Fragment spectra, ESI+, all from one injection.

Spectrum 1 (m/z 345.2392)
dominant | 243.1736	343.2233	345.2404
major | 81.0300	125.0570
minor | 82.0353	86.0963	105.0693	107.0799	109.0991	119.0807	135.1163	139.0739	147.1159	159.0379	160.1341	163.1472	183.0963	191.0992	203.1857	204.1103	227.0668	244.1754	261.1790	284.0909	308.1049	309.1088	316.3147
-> Ion formula C20H34NaO3+; adduct and structure open. It comes off at 9.0 min.
Peaks:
81.0300 C3H6NaO+
105.0693 C8H9+
125.0570 C5H10NaO2+
135.1163 C10H15+
139.0739 C8H11O2+
147.1159 C11H15+
163.1472 C12H19+
243.1736 C17H23O+
345.2404 C20H34NaO3+ (precursor)
Candidates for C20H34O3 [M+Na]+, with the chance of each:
CC(C)CC(=O)OC1CC(C)(C)C2CCC3(C)CC12CCC3O, p=0.06
CC(C)CC(=O)OC1CC2(C)OC(C)(C)C1CC1C(C)CCC12, p=0.06
CC1=CCC2(C)CCC(O)(C(C)C)C2C(OC(=O)CC(C)C)C1, p=0.04
something else, p=0.84

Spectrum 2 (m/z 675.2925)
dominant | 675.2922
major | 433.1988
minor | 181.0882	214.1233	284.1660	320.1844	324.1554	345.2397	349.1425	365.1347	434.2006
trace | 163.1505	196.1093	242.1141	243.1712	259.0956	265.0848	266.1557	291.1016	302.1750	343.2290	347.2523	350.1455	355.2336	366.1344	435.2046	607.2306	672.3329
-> Ion formula probably C40H44NaO8+. A better scan would help confirm this. It comes off at 9.0 min.
Peaks:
196.1093 C11H16O3+•
243.1712 C15H24NaO+
259.0956 C15H15O4+
265.0848 C17H13O3+
291.1016 C19H15O3+
324.1554 C17H24O6+•
349.1425 C22H21O4+
365.1347 C20H22NaO5+
675.2922 C40H44NaO8+ (precursor)

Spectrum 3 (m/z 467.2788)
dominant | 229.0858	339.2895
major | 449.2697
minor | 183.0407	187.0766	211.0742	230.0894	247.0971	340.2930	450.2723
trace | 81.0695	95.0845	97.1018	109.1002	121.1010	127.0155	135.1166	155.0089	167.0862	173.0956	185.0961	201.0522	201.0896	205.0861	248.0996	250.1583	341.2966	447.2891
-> No formula scored well. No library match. It comes off at 8.9 min.

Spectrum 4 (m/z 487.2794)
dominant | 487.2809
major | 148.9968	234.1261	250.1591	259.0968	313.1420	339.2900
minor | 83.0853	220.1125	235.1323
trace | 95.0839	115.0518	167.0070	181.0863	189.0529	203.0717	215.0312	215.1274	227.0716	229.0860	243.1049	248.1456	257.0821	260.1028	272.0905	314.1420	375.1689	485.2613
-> Ion formula probably C23H45NaO7P+. A better scan would help confirm this. It comes off at 8.9 min.

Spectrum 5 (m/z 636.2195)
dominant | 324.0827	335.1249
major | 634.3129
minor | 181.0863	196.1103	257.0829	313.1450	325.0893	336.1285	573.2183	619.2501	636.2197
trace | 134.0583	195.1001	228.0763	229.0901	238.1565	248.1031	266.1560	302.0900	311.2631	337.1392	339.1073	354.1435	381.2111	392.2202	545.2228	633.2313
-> Ranked ion formulas (unconfirmed): C30H39NO12P+ 0.09. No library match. It comes off at 9.0 min.

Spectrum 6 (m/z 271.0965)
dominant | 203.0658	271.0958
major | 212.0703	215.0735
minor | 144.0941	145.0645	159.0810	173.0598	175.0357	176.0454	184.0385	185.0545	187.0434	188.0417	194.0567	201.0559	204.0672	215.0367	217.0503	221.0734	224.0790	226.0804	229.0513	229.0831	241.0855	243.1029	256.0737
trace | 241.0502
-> Ion formula probably C16H15O4+. Much of the strong signal is not assigned to this ion. It comes off at 9.2 min.

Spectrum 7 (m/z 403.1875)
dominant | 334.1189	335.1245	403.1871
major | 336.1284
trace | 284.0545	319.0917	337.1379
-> C24H28NaO4+; most likely C24H28O4 as [M+Na]+. No structure assigned. A better scan would help confirm this. It comes off at 9.3 min.
Peaks:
319.0917 C18H16NaO4+ (loss of C6H12)
335.1245 C19H20NaO4+ (loss of C5H8)
403.1871 C24H28NaO4+ (precursor)

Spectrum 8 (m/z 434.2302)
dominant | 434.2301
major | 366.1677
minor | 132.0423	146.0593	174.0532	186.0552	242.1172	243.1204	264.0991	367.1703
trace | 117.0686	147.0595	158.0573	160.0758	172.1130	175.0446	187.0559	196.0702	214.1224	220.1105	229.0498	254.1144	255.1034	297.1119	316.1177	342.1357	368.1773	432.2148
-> Ion formula probably C23H28N7O2+. A better scan would help confirm this. It comes off at 9.2 min.
Peaks:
132.0423 C6H4N4+•
146.0593 C9H8NO+
160.0758 C10H10NO+
174.0532 C8H6N4O+•
186.0552 C11H8NO2+
214.1224 C14H16NO+
220.1105 C16H14N+
242.1172 C15H16NO2+
264.0991 C13H10N7+
366.1677 C18H20N7O2+ (loss of C5H8)
434.2301 C23H28N7O2+ (precursor)
Candidates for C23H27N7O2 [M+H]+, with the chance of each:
CC(=O)c1cc2cnc(Nc3ccc(N4CCNCC4)cn3)nc2n(C2CCCC2)c1=O, p=0.24
something else, p=0.76

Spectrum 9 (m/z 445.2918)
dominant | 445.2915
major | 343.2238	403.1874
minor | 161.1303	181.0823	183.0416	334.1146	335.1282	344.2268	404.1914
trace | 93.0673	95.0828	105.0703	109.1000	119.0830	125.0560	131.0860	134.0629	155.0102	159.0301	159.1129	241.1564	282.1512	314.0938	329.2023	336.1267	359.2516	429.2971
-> C25H42NaO5+; most likely C25H42O5 as [M+Na]+. No structure assigned. It comes off at 9.1 min.
Peaks:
105.0703 C8H9+
109.1000 C8H13+
125.0560 C5H10NaO2+
131.0860 C10H11+
181.0823 C8H14NaO3+
241.1564 C15H22NaO+
445.2915 C25H42NaO5+ (precursor)

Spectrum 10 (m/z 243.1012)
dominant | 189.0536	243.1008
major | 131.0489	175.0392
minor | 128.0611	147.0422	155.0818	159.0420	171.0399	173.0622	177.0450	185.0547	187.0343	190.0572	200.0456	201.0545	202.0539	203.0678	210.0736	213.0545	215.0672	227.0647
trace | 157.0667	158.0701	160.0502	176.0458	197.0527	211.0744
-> Ion formula C15H15O3+; adduct and structure open. A better scan would help confirm this. It comes off at 9.1 min.
Peaks:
131.0489 C9H7O+
175.0392 C10H7O3+ (loss of C5H8)
189.0536 C11H9O3+ (loss of C4H6)
201.0545 C12H9O3+ (loss of C3H6)
211.0744 C14H11O2+ (loss of CH4O)
213.0545 C13H9O3+ (loss of C2H6)
243.1008 C15H15O3+ (precursor)
Candidates, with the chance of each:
Meranzin, COc1ccc2ccc(=O)oc2c1CC(O)C(C)(C)O as [M+H-2H2O]+, p=0.13
Auraptenol, C=C(C)C(O)Cc1c(OC)ccc2ccc(=O)oc12 as [M+H-H2O]+, p=0.09
Micromarin F, COc1ccc2ccc(=O)oc2c1CC=C(C)CO as [M+H-H2O]+, p=0.09
7-methoxy-8-[(1Z,3E)-penta-1,3-dienyl]chromen-2-one, CC=CC=Cc1c(OC)ccc2ccc(=O)oc12 as [M+H]+, p=0.04
something else, p=0.65

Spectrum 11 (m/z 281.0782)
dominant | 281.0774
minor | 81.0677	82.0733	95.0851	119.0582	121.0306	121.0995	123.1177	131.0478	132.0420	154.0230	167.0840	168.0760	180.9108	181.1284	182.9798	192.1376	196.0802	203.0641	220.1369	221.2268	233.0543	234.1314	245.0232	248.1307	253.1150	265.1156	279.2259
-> Ion formula probably C15H14NaO4+. It comes off at 8.9 min.

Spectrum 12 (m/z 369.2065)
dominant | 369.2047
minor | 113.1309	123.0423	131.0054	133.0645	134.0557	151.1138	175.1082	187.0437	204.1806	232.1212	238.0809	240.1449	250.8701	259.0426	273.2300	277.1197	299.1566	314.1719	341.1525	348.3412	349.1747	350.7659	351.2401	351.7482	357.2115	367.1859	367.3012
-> Ion formula probably C18H34NaO4S+. This ion alone may not settle the call. It comes off at 9.1 min.

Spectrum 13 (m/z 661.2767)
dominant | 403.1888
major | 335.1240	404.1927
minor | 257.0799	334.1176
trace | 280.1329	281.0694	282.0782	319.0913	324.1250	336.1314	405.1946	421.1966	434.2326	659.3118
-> C39H42NaO8+; most likely C39H42O8 as [M+Na]+. No structure assigned. It comes off at 9.2 min.
Peaks:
257.0799 C15H13O4+
335.1240 C19H20NaO4+
403.1888 C26H27O4+

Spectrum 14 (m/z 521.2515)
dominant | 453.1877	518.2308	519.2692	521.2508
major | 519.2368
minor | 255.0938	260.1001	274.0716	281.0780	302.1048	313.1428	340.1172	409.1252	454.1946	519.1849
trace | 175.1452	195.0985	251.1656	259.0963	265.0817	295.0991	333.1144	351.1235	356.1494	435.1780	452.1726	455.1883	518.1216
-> Ion formula probably C29H38NaO7+. A better scan would help confirm this. It comes off at 8.9 min.

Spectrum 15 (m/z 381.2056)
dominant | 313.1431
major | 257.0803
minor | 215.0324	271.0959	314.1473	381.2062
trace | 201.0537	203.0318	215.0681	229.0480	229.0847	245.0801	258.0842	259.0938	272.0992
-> C24H29O4+; most likely C24H28O4 as [M+H]+. No structure assigned. It comes off at 9.3 min.
Peaks:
215.0324 C12H7O4+
257.0803 C15H13O4+
271.0959 C16H15O4+
313.1431 C19H21O4+ (loss of C5H8)
381.2062 C24H29O4+ (precursor)
Candidates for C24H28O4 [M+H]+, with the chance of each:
Ponfolin, C=CC(C)(C)Oc1c2c(c(C(C)(C)C=C)c3oc(=O)ccc13)OC(C)(C)C=C2, p=0.48
Clausarin, C=CC(C)(C)c1cc2c(O)c3c(c(C(C)(C)C=C)c2oc1=O)OC(C)(C)C=C3, p=0.06
something else, p=0.46

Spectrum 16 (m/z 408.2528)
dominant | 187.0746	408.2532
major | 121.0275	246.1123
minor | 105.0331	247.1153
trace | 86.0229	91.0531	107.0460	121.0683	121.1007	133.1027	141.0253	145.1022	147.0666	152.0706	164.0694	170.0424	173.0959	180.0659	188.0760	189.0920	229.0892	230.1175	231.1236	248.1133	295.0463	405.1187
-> Ion formula probably C26H34NO3+. A better scan would help confirm this. It comes off at 9.1 min.
Peaks:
105.0331 C7H5O+
121.0275 C7H5O2+
152.0706 C8H10NO2+
173.0959 C12H13O+
187.0746 C12H11O2+
230.1175 C14H16NO2+
246.1123 C14H16NO3+
408.2532 C26H34NO3+ (precursor)

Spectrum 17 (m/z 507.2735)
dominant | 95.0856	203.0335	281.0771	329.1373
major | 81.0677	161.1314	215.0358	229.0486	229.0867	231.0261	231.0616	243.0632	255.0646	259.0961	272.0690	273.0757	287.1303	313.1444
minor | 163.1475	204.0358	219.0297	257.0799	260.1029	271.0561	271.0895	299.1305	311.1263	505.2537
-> By mass alone: 163.1475 C12H19+, 161.1314 C12H17+, 95.0856 C7H11+. No formula scored well. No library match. It comes off at 9.3 min.

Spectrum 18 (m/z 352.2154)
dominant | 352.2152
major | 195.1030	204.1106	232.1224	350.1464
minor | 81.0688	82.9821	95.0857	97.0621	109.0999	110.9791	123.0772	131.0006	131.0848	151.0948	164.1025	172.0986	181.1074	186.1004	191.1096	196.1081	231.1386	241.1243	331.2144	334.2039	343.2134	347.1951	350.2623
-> Losses from the precursor: H2O to 334.2039. By mass alone: 131.0848 C10H11+, 109.0999 C8H13+, 95.0857 C7H11+, 81.0688 C6H9+. No formula scored well. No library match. It comes off at 9.1 min.

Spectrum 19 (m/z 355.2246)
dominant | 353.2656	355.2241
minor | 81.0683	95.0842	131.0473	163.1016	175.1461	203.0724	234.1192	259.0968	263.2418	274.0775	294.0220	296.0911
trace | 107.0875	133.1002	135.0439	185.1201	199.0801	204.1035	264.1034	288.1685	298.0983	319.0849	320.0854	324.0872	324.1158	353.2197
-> Ion formula C21H32NaO3+; adduct and structure open. This ion alone may not settle the call. It comes off at 9.1 min.

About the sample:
Sample origin: Citrus sinensis
Acquired on: maXis 4G
Preparation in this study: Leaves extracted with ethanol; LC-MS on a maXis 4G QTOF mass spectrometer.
Sample: material: leaf; extract: ethanol; method: maXis 4G LC-MS
Study: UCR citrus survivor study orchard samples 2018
